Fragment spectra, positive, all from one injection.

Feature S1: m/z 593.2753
117.090; 34,
175.132; 36,
432.193; 52,
433.215; 31 [C31H29O2+],
445.199; 53,
447.212; 50,
460.225; 129,
461.237; 75 [C32H31NO2+•],
505.224; 80 [C31H29N4O3+],
506.193; 29 [C30H26N4O4+•],
533.254; 94 [C33H33N4O3+],
591.356; 31,
591.386; 43,
593.275; 1000 [C35H37N4O5+ precursor]
Call: Best ion formula, uncertain: C35H37N4O5+. Likely class: Tetrapyrroles and derivatives. Retention 7.4 min.

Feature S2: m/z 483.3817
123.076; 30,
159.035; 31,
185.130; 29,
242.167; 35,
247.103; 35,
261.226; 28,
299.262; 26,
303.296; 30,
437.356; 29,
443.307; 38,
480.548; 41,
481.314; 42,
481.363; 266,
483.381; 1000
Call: Best ion formula, uncertain: C32H51O3+. A better scan would help confirm this. Retention 7.4 min.

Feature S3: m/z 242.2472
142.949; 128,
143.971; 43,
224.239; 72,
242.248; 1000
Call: Best ion formula, uncertain: C15H32NO+. Retention 7.4 min.

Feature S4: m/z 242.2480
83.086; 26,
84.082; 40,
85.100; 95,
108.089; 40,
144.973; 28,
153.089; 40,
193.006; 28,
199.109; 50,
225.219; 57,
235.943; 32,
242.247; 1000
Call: Best ion formula, uncertain: C15H32NO+. Retention 7.5 min.

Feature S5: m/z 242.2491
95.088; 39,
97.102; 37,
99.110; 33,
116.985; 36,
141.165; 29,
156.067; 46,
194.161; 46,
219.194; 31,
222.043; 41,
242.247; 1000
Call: Best ion formula, uncertain: C15H32NO+. A better scan would help confirm this. Retention 7.5 min.

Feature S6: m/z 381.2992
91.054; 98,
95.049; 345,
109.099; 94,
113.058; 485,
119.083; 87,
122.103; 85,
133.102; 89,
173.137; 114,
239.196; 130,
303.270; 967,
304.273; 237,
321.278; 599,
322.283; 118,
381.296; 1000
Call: Neutral losses: C2H4O2 to 321.278. By mass alone: 91.054 C7H7+. Retention 7.5 min.

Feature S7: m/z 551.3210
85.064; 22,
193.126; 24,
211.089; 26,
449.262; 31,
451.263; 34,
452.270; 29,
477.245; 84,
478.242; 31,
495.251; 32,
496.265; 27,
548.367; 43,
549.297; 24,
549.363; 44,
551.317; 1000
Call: Best ion formula, uncertain: C28H48NaO9+. This ion alone may not settle the call. Retention 7.5 min.

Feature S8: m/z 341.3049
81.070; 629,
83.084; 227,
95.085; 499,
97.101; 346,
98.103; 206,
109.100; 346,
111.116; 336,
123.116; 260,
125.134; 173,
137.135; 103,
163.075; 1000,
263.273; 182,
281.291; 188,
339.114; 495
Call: C21H41O3+; most likely C21H40O3 as [M+H]+. No structure assigned. Retention 7.5 min.

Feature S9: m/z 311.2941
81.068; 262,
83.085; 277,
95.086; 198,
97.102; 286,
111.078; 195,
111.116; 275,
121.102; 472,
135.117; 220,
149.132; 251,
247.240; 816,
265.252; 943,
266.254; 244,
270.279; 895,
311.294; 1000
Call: The ion is C20H39O2+. A better scan would help confirm this. Retention 7.6 min.

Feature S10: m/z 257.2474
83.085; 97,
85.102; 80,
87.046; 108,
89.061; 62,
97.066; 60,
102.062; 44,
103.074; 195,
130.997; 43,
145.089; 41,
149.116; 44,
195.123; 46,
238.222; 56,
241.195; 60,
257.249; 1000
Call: By mass alone: 85.102 C6H13+, 83.085 C6H11+. Retention 7.6 min.

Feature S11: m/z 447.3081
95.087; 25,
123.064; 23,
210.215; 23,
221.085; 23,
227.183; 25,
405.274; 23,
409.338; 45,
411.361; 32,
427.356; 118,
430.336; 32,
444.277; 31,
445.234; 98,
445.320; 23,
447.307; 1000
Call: Best ion formula, uncertain: C25H44NaO5+. A better scan would help confirm this. Retention 7.7 min.

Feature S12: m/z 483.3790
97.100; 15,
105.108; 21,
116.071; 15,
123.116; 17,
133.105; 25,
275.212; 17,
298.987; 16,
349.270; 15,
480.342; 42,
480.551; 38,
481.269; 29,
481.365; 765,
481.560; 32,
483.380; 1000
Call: Best ion formula, uncertain: C30H52NaO3+. A better scan would help confirm this. Retention 7.7 min.

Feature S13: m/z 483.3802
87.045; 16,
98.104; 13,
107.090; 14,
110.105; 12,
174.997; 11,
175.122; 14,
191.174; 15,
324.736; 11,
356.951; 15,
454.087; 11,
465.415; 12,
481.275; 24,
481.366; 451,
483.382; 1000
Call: Best ion formula, uncertain: C30H52NaO3+. Retention 7.7 min.

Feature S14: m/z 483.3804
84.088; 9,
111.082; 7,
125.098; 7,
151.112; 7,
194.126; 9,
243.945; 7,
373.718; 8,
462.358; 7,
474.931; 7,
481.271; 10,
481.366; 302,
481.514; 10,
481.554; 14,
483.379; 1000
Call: Best ion formula, uncertain: C30H52NaO3+. Retention 7.7 min.

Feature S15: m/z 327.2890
81.068; 119,
83.084; 103,
95.086; 88 [C7H11+],
97.100; 120 [C7H13+],
121.102; 115 [C9H13+],
123.115; 94,
141.127; 398 [C9H17O+],
245.227; 115 [C18H29+],
263.233; 130,
281.246; 138 [C18H33O2+],
299.259; 1000 [C18H35O3+],
300.261; 202,
325.193; 150,
327.288; 160 [C20H39O3+ precursor]
Call: Best ion formula, uncertain: C20H39O3+. A better scan would help confirm this. Retention 7.7 min.
Candidates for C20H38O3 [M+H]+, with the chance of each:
ethyl 8-(3-octyloxiran-2-yl)octanoate, CCCCCCCCC1OC1CCCCCCCC(=O)OCC 0.07
ethyl 3-oxooctadecanoate, CCCCCCCCCCCCCCCC(=O)CC(=O)OCC 0.04
none of these 0.89

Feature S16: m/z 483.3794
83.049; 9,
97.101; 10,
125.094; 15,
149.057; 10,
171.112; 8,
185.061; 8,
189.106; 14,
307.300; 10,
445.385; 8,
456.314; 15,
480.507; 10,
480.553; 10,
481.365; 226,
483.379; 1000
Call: Best ion formula, uncertain: C30H52NaO3+. A better scan would help confirm this. Retention 7.7 min.

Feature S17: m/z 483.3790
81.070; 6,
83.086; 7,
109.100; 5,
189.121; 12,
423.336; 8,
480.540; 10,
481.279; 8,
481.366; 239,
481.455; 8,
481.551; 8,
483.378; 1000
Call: Best ion formula, uncertain: C30H52NaO3+. A better scan would help confirm this. Retention 7.7 min.

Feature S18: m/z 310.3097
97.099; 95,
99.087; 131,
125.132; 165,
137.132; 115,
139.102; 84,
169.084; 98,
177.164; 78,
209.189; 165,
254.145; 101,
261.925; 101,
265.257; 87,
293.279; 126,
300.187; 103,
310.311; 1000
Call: Best ion formula, uncertain: C20H40NO+. Retention 7.8 min.

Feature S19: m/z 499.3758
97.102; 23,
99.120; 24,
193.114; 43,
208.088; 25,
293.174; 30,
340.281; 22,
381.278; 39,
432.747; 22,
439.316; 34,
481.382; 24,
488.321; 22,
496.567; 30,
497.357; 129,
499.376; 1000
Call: Best ion formula, uncertain: C30H52NaO4+. A better scan would help confirm this. Retention 7.9 min.

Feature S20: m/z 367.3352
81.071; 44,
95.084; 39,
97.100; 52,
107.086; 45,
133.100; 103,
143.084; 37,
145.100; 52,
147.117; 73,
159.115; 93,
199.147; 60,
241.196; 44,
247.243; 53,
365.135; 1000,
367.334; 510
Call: The ion is C27H43+. A better scan would help confirm this. Some main peaks are unassigned, so the spectrum may be mixed. Retention 7.9 min.

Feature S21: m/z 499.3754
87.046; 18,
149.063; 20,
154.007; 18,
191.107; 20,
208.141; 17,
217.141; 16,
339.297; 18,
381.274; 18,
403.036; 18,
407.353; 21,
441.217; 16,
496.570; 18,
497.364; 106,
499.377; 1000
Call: Best ion formula, uncertain: C30H52NaO4+. Retention 7.9 min.

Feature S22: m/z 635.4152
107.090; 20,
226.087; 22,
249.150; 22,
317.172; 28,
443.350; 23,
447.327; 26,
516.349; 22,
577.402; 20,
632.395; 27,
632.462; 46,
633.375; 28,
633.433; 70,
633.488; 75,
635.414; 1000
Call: Unassigned. Retention 7.9 min.

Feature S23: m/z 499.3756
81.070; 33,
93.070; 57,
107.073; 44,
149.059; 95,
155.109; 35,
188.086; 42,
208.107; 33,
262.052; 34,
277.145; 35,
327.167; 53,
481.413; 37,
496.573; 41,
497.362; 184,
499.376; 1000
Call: Best ion formula, uncertain: C30H52NaO4+. A better scan would help confirm this. Retention 7.9 min.

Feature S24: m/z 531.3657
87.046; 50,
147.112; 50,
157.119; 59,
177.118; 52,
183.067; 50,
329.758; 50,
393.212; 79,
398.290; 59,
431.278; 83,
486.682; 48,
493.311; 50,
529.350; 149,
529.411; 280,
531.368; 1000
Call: Best ion formula, uncertain: C30H52NaO6+. Retention 7.9 min.

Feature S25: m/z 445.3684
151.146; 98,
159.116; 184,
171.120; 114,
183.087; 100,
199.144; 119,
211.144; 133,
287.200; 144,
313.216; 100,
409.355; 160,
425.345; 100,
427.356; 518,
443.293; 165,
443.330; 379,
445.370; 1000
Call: Best ion formula, uncertain: C29H49O3+. Retention 7.9 min.

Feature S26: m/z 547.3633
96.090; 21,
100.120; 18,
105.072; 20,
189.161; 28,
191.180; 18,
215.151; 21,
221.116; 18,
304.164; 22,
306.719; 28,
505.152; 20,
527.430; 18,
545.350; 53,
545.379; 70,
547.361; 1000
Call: Best ion formula, uncertain: C30H52NaO7+. This ion alone may not settle the call. Retention 7.9 min.

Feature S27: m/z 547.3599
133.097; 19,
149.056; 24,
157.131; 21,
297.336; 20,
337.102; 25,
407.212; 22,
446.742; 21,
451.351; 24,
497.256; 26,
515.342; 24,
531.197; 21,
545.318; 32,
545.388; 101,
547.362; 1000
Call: Best ion formula, uncertain: C30H52NaO7+. This ion alone may not settle the call. Retention 7.9 min.

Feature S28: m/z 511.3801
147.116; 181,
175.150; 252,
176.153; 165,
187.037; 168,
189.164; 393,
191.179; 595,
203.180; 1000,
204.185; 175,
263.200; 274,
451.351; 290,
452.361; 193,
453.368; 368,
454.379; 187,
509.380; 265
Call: The ion is C33H51O4+. A better scan would help confirm this. Retention 7.9 min.

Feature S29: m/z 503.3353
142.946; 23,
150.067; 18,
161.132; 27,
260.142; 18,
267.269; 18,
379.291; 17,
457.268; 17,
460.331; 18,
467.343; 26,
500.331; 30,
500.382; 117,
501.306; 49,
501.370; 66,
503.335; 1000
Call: Neutral losses: HNCO to 460.331. By mass alone: 161.132 C12H17+. Retention 7.9 min.

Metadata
Organism: Homo sapiens
Mass spectrometer: maXis
Preparation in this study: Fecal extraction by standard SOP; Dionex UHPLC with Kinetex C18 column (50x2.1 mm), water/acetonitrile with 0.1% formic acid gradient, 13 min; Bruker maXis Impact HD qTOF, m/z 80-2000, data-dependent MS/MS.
This injection: material: feces
Study: Danone fermentation study
Tags: fecal, fermentation, fermented foods
